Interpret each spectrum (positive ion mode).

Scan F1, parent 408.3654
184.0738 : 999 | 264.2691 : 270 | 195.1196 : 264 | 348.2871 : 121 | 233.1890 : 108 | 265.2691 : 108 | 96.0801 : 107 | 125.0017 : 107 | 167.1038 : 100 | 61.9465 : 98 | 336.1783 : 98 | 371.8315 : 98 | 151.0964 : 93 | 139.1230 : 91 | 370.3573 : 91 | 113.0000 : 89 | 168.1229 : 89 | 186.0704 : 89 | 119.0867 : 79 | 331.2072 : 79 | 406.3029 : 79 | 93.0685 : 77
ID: Small ions: 139.1230 C8H15N2+, 96.0801 C6H10N+. RT = 7.6 min

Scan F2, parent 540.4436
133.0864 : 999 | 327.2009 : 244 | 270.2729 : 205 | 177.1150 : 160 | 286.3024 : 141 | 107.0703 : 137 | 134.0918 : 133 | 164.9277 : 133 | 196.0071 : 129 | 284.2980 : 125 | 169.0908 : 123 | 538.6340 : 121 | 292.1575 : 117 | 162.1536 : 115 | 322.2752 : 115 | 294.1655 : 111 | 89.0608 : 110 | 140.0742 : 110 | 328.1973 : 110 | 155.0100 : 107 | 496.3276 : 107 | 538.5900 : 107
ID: Tentative composition C28H62NO8+. This scan alone may not settle the call. RT = 7.5 min

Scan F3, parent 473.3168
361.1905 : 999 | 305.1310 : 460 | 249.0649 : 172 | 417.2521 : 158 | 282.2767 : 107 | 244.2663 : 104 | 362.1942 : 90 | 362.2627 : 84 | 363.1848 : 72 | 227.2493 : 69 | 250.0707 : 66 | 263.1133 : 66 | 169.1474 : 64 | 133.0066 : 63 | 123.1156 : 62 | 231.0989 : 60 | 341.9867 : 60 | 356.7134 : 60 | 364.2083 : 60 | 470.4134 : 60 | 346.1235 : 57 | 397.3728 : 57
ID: Ion C29H46O3P+, likely [M+H]+ of C29H45O3P; structure open. Class: Benzene and substituted derivatives. This scan alone may not settle the call. Estimated probability 0.81. RT = 8.7 min.
Ranked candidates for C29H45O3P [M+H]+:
24% bis(2,4-ditert-butylphenyl) methyl phosphite, COP(Oc1ccc(C(C)(C)C)cc1C(C)(C)C)Oc1ccc(C(C)(C)C)cc1C(C)(C)C
7% CC(C)(C)c1ccc(OP(C)(=O)Oc2ccc(C(C)(C)C)cc2C(C)(C)C)c(C(C)(C)C)c1
3% Cc1cc(C(C)(C)C)c(OP(O)Oc2ccc(C(C)(C)C)cc2C(C)(C)C)c(C(C)(C)C)c1
66% not listed
Peaks:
123.1156 C9H15+
305.1310 C17H22O3P+
361.1905 C21H30O3P+
417.2521 C25H38O3P+ loss of C4H8

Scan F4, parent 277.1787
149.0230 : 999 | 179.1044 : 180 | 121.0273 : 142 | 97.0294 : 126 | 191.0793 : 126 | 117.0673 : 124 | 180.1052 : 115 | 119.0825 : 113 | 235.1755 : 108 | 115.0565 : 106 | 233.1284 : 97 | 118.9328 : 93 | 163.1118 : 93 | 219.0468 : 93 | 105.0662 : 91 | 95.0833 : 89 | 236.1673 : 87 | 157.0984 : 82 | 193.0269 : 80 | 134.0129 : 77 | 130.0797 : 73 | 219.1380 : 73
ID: Ion C17H25O3+, likely [M+H]+ of C17H24O3; structure open. This scan alone may not settle the call. Estimated probability 0.71. RT = 6.5 min.
Peaks:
121.0273 C7H5O2+
149.0230 C8H5O3+
163.1118 C11H15O+
219.1380 C14H19O2+ loss of C3H6O

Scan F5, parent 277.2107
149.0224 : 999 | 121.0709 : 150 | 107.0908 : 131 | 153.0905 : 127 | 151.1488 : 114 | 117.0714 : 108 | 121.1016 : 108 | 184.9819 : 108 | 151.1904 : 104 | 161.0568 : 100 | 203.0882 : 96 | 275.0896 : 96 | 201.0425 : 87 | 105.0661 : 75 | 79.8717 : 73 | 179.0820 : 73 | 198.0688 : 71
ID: Not annotated. RT = 7.6 min

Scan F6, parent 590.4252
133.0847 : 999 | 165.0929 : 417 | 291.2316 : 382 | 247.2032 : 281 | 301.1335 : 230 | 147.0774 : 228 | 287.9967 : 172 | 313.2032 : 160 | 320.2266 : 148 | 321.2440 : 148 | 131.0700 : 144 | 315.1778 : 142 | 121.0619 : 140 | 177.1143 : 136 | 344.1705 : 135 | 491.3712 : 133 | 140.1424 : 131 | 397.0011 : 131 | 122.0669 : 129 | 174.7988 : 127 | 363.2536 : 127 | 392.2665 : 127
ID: [M+NH4]+ of C31H56O9; best candidate, uncertain: CCCCCCCCCc1ccc(OCCOCCOCCOCCOCCOCCOCCOCCO)cc1. RT = 6.7 min

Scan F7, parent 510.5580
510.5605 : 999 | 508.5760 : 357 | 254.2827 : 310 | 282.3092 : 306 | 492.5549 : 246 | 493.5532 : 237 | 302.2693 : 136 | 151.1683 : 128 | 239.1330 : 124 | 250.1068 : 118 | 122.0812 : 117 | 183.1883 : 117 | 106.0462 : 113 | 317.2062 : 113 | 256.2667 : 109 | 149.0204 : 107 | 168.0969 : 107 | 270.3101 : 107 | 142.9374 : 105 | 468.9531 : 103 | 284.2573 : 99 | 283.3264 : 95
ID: Tentative composition C34H72NO+. This scan alone may not settle the call. Some main peaks are unassigned, so the spectrum may be mixed. RT = 8.3 min

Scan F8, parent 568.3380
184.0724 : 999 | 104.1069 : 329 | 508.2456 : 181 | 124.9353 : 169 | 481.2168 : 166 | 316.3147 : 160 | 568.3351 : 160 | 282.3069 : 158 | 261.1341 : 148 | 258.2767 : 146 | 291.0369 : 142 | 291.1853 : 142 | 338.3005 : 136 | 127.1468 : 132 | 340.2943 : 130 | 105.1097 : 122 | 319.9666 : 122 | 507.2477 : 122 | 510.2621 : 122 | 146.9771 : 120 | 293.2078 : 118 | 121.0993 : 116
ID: Tentative composition C30H51NO7P+. This scan alone may not settle the call. RT = 6.1 min

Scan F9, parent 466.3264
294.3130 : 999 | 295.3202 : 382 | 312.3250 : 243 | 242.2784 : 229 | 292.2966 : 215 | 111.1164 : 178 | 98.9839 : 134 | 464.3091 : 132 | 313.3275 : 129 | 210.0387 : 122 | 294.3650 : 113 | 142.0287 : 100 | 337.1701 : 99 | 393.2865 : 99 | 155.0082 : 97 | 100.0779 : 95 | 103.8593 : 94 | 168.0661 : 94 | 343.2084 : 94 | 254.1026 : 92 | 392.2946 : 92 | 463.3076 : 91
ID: Tentative composition C23H49NO6P+. This scan alone may not settle the call. RT = 6.6 min

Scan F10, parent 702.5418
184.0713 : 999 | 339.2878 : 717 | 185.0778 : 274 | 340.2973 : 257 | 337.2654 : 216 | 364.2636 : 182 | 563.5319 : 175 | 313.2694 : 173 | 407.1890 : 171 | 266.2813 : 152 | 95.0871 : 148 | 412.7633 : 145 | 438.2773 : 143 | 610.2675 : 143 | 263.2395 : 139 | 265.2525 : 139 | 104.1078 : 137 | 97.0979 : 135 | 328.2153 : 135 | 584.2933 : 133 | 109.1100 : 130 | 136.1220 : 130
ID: Small ions: 104.1078 C5H14NO+. RT = 6.3 min

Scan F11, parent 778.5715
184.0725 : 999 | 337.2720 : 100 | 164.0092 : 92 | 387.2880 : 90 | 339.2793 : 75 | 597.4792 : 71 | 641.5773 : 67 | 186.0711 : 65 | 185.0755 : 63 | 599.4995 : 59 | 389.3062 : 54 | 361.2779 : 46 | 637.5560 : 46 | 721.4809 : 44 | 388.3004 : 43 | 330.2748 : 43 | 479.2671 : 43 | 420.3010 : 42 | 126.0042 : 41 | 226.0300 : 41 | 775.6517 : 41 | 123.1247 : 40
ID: Tentative composition C45H81NO7P+. RT = 7.3 min.
Peaks:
184.0725 C5H15NO4P+
337.2720 C21H37O3+
387.2880 C25H39O3+
388.3004 C28H38N+
389.3062 C25H41O3+
599.4995 C39H67O4+
637.5560 C43H73O3+

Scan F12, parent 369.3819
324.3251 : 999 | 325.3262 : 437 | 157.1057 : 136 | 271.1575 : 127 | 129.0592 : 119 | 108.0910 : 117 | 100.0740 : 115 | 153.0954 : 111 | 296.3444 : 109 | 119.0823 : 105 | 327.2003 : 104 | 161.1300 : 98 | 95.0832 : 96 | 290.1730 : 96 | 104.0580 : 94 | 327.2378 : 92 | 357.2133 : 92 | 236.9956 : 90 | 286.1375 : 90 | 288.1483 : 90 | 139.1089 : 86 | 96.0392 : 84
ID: Tentative composition C23H49N2O+. This scan alone may not settle the call. Some main peaks are unassigned, so the spectrum may be mixed. RT = 7.1 min

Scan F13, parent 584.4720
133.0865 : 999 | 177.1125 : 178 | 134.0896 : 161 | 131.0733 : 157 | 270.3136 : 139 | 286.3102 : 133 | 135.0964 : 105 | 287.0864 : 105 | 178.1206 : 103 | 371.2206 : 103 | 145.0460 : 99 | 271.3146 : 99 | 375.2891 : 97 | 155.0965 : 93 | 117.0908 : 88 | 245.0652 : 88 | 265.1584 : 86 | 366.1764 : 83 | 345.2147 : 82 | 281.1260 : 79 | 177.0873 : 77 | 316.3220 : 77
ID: Ion C30H66NO9+, likely [M+NH4]+ of C30H62O9; structure open. Estimated probability 0.74. RT = 7.5 min.
Ranked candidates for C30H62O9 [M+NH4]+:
45% CCCCCCCCCCCCCCOCCOCCOCCOCCOCCOCCOCCOCCO
3% CCCCCCCCOCCOCCOCCOCCOCCOCCOCCOCCOCCCCCC
52% not listed
Peaks:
117.0908 C6H13O2+
133.0865 C6H13O3+
177.1125 C8H17O4+
270.3136 C18H40N+
286.3102 C18H40NO+
316.3220 C19H42NO2+

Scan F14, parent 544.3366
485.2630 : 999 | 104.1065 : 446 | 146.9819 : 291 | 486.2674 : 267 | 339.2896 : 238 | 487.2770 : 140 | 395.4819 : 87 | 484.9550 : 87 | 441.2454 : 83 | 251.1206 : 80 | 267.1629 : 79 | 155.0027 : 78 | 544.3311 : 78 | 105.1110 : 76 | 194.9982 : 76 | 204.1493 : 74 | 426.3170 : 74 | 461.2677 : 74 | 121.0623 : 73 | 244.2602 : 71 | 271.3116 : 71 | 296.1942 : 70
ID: Ion C26H52NNaO7P+, likely [M+Na]+ of C26H52NO7P; structure open. Class: Glycerophospholipids. Estimated probability 0.74. RT = 6.5 min.
Peaks:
104.1065 C5H14NO+
121.0623 C6H10NaO+
146.9819 C2H5NaO4P+
339.2896 C21H39O3+
461.2677 C23H42O7P+ loss of C3H10NNa
485.2630 C23H43NaO7P+ loss of C3H9N
487.2770 C23H45NaO7P+ loss of C3H7N
544.3311 C26H52NNaO7P+ precursor

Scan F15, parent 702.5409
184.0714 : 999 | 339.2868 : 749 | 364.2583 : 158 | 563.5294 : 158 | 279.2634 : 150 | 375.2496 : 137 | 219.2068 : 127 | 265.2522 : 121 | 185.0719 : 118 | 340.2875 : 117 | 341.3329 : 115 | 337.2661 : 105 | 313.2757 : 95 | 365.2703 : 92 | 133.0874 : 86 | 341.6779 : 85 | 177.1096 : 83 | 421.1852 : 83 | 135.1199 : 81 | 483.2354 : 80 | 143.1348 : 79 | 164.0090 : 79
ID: Tentative composition C39H77NO7P+. RT = 6.8 min

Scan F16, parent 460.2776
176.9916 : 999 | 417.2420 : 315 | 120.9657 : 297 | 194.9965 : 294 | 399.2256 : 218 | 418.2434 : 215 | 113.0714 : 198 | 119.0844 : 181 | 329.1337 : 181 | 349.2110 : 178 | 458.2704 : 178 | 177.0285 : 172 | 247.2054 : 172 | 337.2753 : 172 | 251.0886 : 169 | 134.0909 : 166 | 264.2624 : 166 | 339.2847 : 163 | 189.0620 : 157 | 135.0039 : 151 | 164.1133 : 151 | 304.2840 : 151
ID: Tentative composition C21H44NNaO6P+. This ion alone may not settle the call. RT = 6.4 min

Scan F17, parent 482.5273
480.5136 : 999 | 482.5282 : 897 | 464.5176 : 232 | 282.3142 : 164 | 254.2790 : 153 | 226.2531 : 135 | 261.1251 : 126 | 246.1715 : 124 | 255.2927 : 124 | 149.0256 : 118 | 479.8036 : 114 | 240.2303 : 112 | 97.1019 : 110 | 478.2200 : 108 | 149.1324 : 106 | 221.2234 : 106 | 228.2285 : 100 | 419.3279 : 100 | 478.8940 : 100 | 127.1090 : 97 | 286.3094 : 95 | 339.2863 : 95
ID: Neutral losses: H2O to 464.5176. Tentative formulas, best first: C32H68NO+ 0.72. If right, neutral C32H67NO, [M+H]+. Under C32H68NO+: peaks explained: 464.5176 C32H66N+, 286.3094 C18H40NO+, 282.3142 C19H40N+, 226.2531 C15H32N+, 97.1019 C7H13+. RT = 8.2 min

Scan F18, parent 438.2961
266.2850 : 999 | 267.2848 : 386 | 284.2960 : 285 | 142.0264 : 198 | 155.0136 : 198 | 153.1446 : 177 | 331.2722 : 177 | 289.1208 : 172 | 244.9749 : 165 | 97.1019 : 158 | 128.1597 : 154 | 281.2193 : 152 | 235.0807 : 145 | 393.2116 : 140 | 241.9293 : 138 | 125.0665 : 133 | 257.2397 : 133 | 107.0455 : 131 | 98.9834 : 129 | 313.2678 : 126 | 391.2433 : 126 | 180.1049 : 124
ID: Tentative composition C21H45NO6P+. This scan alone may not settle the call. RT = 6.1 min

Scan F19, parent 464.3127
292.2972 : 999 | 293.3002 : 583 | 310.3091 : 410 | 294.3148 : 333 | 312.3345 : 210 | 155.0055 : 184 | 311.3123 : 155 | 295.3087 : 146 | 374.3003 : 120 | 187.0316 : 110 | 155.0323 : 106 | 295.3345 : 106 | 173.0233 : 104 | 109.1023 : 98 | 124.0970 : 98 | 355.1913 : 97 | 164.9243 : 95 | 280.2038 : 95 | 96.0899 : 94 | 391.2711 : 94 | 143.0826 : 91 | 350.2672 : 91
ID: Tentative composition C23H47NO6P+. RT = 6.5 min

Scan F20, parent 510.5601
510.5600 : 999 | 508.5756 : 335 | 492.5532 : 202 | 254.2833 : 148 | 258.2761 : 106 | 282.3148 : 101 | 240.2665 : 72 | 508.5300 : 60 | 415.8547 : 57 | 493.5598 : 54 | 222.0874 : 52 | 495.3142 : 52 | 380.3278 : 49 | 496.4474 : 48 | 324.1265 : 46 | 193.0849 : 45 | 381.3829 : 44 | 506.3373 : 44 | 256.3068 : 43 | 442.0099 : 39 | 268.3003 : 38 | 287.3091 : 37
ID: Tentative composition C34H72NO+. RT = 8.8 min

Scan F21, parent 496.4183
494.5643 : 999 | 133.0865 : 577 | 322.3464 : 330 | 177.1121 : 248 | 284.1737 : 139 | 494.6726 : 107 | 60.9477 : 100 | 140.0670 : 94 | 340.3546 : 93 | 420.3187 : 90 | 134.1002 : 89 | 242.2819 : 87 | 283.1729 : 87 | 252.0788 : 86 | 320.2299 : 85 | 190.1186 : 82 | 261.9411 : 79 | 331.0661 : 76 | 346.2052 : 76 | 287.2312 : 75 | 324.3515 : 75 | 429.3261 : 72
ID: Tentative composition C26H58NO7+. This scan alone may not settle the call. RT = 7.6 min

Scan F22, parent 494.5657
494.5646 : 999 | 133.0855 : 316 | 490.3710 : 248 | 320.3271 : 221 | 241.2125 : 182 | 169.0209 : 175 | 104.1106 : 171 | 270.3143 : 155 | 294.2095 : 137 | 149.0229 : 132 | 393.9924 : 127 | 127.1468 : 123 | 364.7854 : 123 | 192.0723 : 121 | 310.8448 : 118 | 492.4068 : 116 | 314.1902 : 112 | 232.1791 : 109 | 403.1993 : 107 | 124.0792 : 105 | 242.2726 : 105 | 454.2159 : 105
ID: Tentative composition C34H72N+. Some main peaks are unassigned, so the spectrum may be mixed. RT = 7.2 min

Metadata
Source given for the study: Pseudomonas aeruginosa group
MS platform: maXis
Study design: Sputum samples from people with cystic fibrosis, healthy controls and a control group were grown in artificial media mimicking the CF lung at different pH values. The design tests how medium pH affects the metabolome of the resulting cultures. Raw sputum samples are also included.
Material: sputum (uncultured)
Data set: WinCF pH Experiments
